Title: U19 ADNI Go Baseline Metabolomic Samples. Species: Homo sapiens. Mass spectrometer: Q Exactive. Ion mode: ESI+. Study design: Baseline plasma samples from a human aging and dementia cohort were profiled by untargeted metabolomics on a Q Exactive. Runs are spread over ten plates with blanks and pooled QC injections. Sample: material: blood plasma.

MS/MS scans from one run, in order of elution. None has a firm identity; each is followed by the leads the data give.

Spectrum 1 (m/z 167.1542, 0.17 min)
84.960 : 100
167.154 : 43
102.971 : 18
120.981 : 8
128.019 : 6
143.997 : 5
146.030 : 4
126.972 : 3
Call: Best ion formula, uncertain: C10H19N2+. This spectrum alone may not be enough to confirm it. Some main peaks are unassigned, so the spectrum may be mixed.

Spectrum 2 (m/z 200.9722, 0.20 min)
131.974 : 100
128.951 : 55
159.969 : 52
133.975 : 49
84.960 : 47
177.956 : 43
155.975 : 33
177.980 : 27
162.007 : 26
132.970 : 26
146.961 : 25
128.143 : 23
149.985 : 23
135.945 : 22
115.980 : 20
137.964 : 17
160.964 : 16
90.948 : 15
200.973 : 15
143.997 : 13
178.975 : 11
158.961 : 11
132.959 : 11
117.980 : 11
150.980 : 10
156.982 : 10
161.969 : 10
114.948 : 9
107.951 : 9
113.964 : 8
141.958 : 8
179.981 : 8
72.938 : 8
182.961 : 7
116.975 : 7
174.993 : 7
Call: Reads as inorganic or metal-containing ion.

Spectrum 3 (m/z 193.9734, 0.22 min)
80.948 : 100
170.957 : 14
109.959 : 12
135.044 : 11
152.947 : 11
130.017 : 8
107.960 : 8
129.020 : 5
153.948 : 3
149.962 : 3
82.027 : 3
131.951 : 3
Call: Reads as inorganic or metal-containing ion.
